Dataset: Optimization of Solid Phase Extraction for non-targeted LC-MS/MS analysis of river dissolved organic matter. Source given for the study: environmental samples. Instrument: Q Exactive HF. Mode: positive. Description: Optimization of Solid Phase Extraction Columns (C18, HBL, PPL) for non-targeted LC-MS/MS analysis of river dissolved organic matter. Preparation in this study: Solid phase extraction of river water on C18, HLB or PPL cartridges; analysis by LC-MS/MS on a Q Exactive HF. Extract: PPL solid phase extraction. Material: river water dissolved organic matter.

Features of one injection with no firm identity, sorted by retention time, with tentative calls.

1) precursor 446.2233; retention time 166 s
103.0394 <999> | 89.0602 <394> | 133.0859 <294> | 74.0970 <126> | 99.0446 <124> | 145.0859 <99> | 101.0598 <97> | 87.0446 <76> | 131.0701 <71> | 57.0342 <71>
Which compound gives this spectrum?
Tentative composition C17H36NO12+.
Fragment ions: 57.0342 C3H5O+ | 87.0446 C4H7O2+ | 89.0602 C4H9O2+ | 99.0446 C5H7O2+ | 101.0598 C5H9O2+ | 103.0394 C4H7O3+ | 131.0701 C6H11O3+ | 133.0859 C6H13O3+ | 145.0859 C7H13O3+

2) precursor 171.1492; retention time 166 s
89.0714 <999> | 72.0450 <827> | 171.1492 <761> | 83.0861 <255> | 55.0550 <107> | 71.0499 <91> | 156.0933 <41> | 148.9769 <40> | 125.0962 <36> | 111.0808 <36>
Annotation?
Ion C9H19N2O+, likely [M+H]+ of C9H18N2O; structure open.
Fragment ions: 55.0550 C4H7+ | 71.0499 C4H7O+ | 72.0450 C3H6NO+ loss of C6H13N | 83.0861 C6H11+ loss of C3H8N2O | 89.0714 C3H9N2O+ loss of C6H10 | 171.1492 precursor
Ranked candidates for C9H18N2O [M+H]+: 3-Cyclohexyl-1,1-dimethylurea, CN(C)C(=O)NC1CCCCC1 (23%) | something else (77%)

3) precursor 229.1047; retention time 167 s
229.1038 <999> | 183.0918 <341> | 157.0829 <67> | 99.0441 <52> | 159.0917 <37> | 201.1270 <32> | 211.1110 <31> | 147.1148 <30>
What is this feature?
Tentative composition C9H18NaO5+. A better scan would help confirm this.

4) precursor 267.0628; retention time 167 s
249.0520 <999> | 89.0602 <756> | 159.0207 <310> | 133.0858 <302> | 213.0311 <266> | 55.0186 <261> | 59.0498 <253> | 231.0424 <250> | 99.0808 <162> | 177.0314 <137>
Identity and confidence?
Tentative composition C9H16O7P+. This ion alone may not settle the call.
Fragment ions: 55.0186 C3H3O+ | 59.0498 C3H7O+ | 89.0602 C4H9O2+ | 99.0808 C6H11O+ | 133.0858 C6H13O3+ | 159.0207 C6H8O3P+ | 177.0314 C6H10O4P+ loss of C3H6O3 | 213.0311 C9H10O4P+ loss of 3 H2O | 231.0424 C9H12O5P+ loss of 2 H2O | 249.0520 C9H14O6P+ loss of H2O

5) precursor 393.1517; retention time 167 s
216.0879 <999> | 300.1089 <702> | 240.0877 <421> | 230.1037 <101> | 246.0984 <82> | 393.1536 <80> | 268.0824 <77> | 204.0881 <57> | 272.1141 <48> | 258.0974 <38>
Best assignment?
Tentatively COC(=O)NC(C(=O)OC)C(O)Cc1c(C)nc2n(C)c3nc[nH]c3c(=O)n12 (C16H20N6O6, [M+H]+). Class: Carboxylic acids and derivatives.
Fragment ions: 204.0881 C9H10N5O+ | 216.0879 C10H10N5O+ | 230.1037 C11H12N5O+ | 272.1141 C13H14N5O2+ | 300.1089 C14H14N5O3+ loss of C2H7NO3 | 393.1536 precursor
Ranked candidates for C16H20N6O6 [M+H]+: COC(=O)NC(C(=O)OC)C(O)Cc1c(C)nc2n(C)c3nc[nH]c3c(=O)n12 (67%) | COC(=O)NC(CC(O)c1c(C)nc2n(C)c3nc[nH]c3c(=O)n12)C(=O)OC (in silico) (3%) | something else (30%)

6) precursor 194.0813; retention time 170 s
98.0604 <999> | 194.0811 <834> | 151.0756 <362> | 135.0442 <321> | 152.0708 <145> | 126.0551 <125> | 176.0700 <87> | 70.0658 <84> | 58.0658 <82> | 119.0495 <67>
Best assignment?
Tentatively 1-[2-(furan-2-yl)-2-oxoethyl]pyrrolidin-2-one, O=C(CN1CCCC1=O)c1ccco1 (C10H11NO3, [M+H]+).
Fragment ions: 58.0658 C3H8N+ | 70.0658 C4H8N+ | 98.0604 C5H8NO+ loss of C5H4O2 | 119.0495 C8H7O+ loss of C2H5NO2 | 126.0551 C6H8NO2+ loss of C4H4O | 135.0442 C8H7O2+ loss of C2H5NO | 151.0756 C9H11O2+ loss of HNCO | 152.0708 C8H10NO2+ loss of C2H2O | 176.0700 C10H10NO2+ loss of H2O | 194.0811 precursor
Ranked candidates for C10H11NO3 [M+H]+: 1-[2-(furan-2-yl)-2-oxoethyl]pyrrolidin-2-one, O=C(CN1CCCC1=O)c1ccco1 (52%) | something else (48%)

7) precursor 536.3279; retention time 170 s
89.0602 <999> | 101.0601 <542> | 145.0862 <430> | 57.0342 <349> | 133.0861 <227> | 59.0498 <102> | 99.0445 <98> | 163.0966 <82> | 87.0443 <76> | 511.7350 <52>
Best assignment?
Ion C22H50NO13+, likely [M+NH4]+ of C22H46O13; structure open.
Fragment ions: 57.0342 C3H5O+ | 59.0498 C3H7O+ | 87.0443 C4H7O2+ | 89.0602 C4H9O2+ | 99.0445 C5H7O2+ | 101.0601 C5H9O2+ | 133.0861 C6H13O3+ | 145.0862 C7H13O3+ | 163.0966 C7H15O4+
Ranked candidates for C22H46O13 [M+NH4]+: OCCOCCOCCOCCOCC(O)COCC(O)COCCOCCOCCOCCO (in silico) (9%) | OCCOCCOCCOCC(O)COCCOCCOCC(O)COCCOCCOCCO (in silico) (5%) | OCCOCC(COCCO)(COCCO)COCC(COCCO)(COCCO)COCCO (3%) | something else (83%)

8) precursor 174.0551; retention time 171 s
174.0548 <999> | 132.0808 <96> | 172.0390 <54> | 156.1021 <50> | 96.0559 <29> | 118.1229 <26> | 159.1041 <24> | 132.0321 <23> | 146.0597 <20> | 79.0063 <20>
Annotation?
Tentative composition C10H8NO2+. This spectrum alone may not be enough to confirm it.

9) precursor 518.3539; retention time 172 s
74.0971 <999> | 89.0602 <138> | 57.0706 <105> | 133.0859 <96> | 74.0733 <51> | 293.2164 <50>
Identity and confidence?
Fragments with one fitting formula: 133.0859 C6H13O3+, 89.0602 C4H9O2+.

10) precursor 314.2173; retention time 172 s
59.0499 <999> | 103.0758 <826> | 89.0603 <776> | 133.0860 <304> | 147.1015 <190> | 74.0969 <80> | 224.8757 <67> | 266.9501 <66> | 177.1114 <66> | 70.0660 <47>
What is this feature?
Likely hexaethylene glycol monomethyl ether, COCCOCCOCCOCCOCCOCCO (C13H28O7, [M+NH4]+).
Fragment ions: 59.0499 C3H7O+ | 89.0603 C4H9O2+ | 103.0758 C5H11O2+ (*CCOCCOC) | 133.0860 C6H13O3+ | 147.1015 C7H15O3+ (*CCOCCOCCOC)
Ranked candidates for C13H28O7 [M+NH4]+: hexaethylene glycol monomethyl ether, COCCOCCOCCOCCOCCOCCO (77%) | something else (23%)

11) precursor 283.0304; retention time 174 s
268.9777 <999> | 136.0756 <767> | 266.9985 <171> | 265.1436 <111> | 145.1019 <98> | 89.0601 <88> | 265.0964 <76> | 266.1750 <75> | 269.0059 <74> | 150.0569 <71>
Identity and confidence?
Reads as inorganic or metal-containing ion. A better scan would help confirm this.

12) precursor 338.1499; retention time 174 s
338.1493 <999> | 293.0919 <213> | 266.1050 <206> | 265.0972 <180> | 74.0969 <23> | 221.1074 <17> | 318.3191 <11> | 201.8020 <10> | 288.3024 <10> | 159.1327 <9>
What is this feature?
Likely Zolpidem carboxylic acid, Cc1ccc2nc(-c3ccc(C(=O)O)cc3)c(CC(=O)N(C)C)n2c1 (C19H19N3O3, [M+H]+).
Fragment ions: 74.0969 C4H12N+ | 221.1074 C15H13N2+ | 265.0972 C16H13N2O2+ (*Cc1c(-c2ccc(C(=O)O)cc2)nc2ccc(C)cn12) | 266.1050 C16H14N2O2+• | 293.0919 C17H13N2O3+ loss of C2H7N | 338.1493 precursor
Ranked candidates for C19H19N3O3 [M+H]+: Zolpidem carboxylic acid, Cc1ccc2nc(-c3ccc(C(=O)O)cc3)c(CC(=O)N(C)C)n2c1 (84%) | Cc1ccc(-c2nc3ccc(C(=O)O)cn3c2CC(=O)N(C)C)cc1 (9%) | something else (7%)

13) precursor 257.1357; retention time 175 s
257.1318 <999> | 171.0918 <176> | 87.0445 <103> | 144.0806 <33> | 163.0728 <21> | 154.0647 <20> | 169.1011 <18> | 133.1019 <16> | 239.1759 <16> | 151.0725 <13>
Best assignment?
Fragments with one fitting formula: 169.1011 C13H13+, 144.0806 C10H10N+, 87.0445 C4H7O2+.

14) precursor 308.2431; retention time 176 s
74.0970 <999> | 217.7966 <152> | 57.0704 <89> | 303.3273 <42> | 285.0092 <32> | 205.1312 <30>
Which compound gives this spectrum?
Tentative composition C15H34NO5+. A better scan would help confirm this.
Fragment ions: 57.0704 C4H9+ | 74.0970 C4H12N+

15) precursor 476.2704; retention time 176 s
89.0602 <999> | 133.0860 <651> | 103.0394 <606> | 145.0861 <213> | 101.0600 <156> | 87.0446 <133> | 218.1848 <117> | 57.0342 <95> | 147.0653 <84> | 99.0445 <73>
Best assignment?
Ion C19H42NO12+, likely [M+NH4]+ of C19H38O12; structure open.
Fragment ions: 57.0342 C3H5O+ | 87.0446 C4H7O2+ | 89.0602 C4H9O2+ | 99.0445 C5H7O2+ | 101.0600 C5H9O2+ | 103.0394 C4H7O3+ | 133.0860 C6H13O3+ | 145.0861 C7H13O3+ | 147.0653 C6H11O4+
